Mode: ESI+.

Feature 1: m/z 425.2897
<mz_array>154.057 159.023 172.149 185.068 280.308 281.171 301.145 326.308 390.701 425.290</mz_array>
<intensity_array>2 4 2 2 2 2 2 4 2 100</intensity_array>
Ion formula probably C22H42NaO6+. This ion alone may not settle the call. Retention time: 8.6 min.

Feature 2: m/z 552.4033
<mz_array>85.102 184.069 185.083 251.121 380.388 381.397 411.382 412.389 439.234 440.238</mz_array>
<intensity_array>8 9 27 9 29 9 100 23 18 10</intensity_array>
Ion formula probably C28H59NO7P+. Likely class: Glycerophospholipids. (p = 0.90). Retention time: 9.3 min.
Annotated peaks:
- m/z 85.102 C6H13+
- m/z 380.388 C25H50NO+ (loss of C3H9O6P)
- m/z 411.382 C26H51O3+ (loss of C2H8NO4P)

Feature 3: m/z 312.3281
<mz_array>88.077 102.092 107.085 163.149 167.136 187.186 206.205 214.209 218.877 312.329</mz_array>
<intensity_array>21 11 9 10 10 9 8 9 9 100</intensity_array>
Ion formula probably C20H42NO+. A better scan would help confirm this. Retention time: 9.9 min.

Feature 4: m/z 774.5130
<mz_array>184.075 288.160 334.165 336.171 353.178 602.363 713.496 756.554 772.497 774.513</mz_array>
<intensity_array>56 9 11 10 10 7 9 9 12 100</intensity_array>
Ion formula probably C44H73NO8P+. A better scan would help confirm this. (p = 0.70). Retention time: 10.2 min.
Annotated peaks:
- m/z 184.075 C12H10NO+
- m/z 288.160 C17H22NO3+
- m/z 336.171 C18H27NO3P+
- m/z 602.363 C34H53NO6P+ (loss of C10H20O2)
- m/z 774.513 precursor

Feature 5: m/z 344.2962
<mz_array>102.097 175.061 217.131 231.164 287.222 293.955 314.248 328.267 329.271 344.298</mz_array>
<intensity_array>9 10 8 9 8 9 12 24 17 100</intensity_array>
Ion formula probably C23H38NO+. A better scan would help confirm this. Retention time: 10.3 min.

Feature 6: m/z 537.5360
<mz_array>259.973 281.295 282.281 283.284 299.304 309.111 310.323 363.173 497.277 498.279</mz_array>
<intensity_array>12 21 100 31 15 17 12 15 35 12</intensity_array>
Ion formula probably C34H69N2O2+. (p = 0.60). Retention time: 10.3 min.
Possible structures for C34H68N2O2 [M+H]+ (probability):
- 0.31 N-[2-(hexadecanoylamino)ethyl]hexadecanamide, CCCCCCCCCCCCCCCC(=O)NCCNC(=O)CCCCCCCCCCCCCCC
- 0.04 2-hexyl-N-[2-(2-hexyldecanoylamino)ethyl]decanamide, CCCCCCCCC(CCCCCC)C(=O)NCCNC(=O)C(CCCCCC)CCCCCCCC
- 0.65 something else
Annotated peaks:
- m/z 281.295 C18H37N2+
- m/z 282.281 C18H36NO+
- m/z 299.304 C18H39N2O+

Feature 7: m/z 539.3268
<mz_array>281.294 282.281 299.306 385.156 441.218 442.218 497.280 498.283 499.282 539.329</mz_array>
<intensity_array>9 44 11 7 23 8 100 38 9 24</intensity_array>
Ion formula probably C31H49NaO4P+. This ion alone may not settle the call. (p = 0.73). Retention time: 10.4 min.
Annotated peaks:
- m/z 385.156 C20H27NaO4P+ (loss of C11H22)
- m/z 441.218 C24H35NaO4P+ (loss of C7H14)
- m/z 497.280 C28H43NaO4P+ (loss of C3H6)
- m/z 539.329 precursor

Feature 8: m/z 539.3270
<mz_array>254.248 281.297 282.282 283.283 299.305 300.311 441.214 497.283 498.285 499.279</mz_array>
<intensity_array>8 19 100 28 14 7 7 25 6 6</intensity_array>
Ion formula probably C31H49NaO4P+. This ion alone may not settle the call. Some main peaks are unassigned, so the spectrum may be mixed. Retention time: 10.4 min.

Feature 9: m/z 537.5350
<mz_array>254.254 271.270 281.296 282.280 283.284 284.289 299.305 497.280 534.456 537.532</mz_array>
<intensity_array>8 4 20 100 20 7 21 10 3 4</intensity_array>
[M+H]+ of C34H68N2O2; a weak lead is N-[2-(hexadecanoylamino)ethyl]hexadecanamide, CCCCCCCCCCCCCCCC(=O)NCCNC(=O)CCCCCCCCCCCCCCC or something close to it. A better scan would help confirm this. (p = 0.56). Retention time: 10.4 min.
Possible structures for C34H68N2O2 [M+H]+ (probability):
- 0.56 N-[2-(hexadecanoylamino)ethyl]hexadecanamide, CCCCCCCCCCCCCCCC(=O)NCCNC(=O)CCCCCCCCCCCCCCC
- 0.03 2-hexyl-N-[2-(2-hexyldecanoylamino)ethyl]decanamide, CCCCCCCCC(CCCCCC)C(=O)NCCNC(=O)C(CCCCCC)CCCCCCCC
- 0.41 something else
Annotated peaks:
- m/z 281.296 C18H37N2+
- m/z 282.280 C18H36NO+
- m/z 299.305 C18H39N2O+
- m/z 537.532 precursor

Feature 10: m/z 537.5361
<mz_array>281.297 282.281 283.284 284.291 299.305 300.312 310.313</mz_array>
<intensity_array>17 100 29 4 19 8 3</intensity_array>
[M+H]+ of C34H68N2O2; a weak lead is N-[2-(hexadecanoylamino)ethyl]hexadecanamide, CCCCCCCCCCCCCCCC(=O)NCCNC(=O)CCCCCCCCCCCCCCC or something close to it. Likely class: Fatty Acyls. (p = 0.65). Retention time: 10.5 min.
Possible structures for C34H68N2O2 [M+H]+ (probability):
- 0.65 N-[2-(hexadecanoylamino)ethyl]hexadecanamide, CCCCCCCCCCCCCCCC(=O)NCCNC(=O)CCCCCCCCCCCCCCC
- 0.35 something else
Annotated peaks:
- m/z 281.297 C18H37N2+
- m/z 282.281 C18H36NO+
- m/z 299.305 C18H39N2O+

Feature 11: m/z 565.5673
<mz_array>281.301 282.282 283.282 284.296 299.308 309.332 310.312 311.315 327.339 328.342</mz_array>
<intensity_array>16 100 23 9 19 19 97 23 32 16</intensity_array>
Ion formula probably C36H73N2O2+. Some main peaks are unassigned, so the spectrum may be mixed. Retention time: 10.8 min.

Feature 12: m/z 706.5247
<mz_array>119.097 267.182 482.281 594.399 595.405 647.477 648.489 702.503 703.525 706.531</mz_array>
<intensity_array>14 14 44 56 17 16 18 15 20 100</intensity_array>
Ion formula probably C41H72NO8+. A better scan would help confirm this. Retention time: 10.8 min.

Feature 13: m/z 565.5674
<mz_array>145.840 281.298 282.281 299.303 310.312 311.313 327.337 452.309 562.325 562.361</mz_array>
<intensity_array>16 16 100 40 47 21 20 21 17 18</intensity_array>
Ion formula probably C36H73N2O2+. A better scan would help confirm this. Retention time: 11.4 min.

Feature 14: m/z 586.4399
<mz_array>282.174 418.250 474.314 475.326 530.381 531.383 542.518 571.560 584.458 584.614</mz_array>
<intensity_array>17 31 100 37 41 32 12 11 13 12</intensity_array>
Ion formula probably C38H56N3O2+. A better scan would help confirm this. (p = 0.88). Retention time: 11.7 min.
Annotated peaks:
- m/z 418.250 C26H32N3O2+ (loss of C12H24)
- m/z 474.314 C30H40N3O2+ (loss of C8H16)

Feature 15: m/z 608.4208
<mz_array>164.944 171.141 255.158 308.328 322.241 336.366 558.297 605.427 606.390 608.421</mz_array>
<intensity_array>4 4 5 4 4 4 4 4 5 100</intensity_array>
Ion formula probably C38H55N3NaO2+. This ion alone may not settle the call. Retention time: 11.7 min.

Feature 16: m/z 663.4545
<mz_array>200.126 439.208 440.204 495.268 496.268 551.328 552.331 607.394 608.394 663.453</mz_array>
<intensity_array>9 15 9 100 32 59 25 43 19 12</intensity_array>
[M+H]+ of C42H63O4P, probably Tris(2,4-di-tert-butylphenyl)phosphate, CC(C)(C)c1ccc(OP(=O)(Oc2ccc(C(C)(C)C)cc2C(C)(C)C)Oc2ccc(C(C)(C)C)cc2C(C)(C)C)c(C(C)(C)C)c1. Likely class: Organic phosphoric acids and derivatives. (p = 0.81). Retention time: 12.9 min.
Possible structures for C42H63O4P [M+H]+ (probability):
- 0.81 Tris(2,4-di-tert-butylphenyl)phosphate, CC(C)(C)c1ccc(OP(=O)(Oc2ccc(C(C)(C)C)cc2C(C)(C)C)Oc2ccc(C(C)(C)C)cc2C(C)(C)C)c(C(C)(C)C)c1
- 0.19 something else
Annotated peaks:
- m/z 495.268 C30H40O4P+ (loss of C12H24)
- m/z 551.328 C34H48O4P+ (loss of C8H16)
- m/z 607.394 C38H56O4P+ (loss of C4H8)
- m/z 663.453 precursor

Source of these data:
Mass spectrometer: maXis
Run type: blank
Dataset: CF Strains ASM Media
Keywords: Cystic Fibrosis, isolates, pathogen
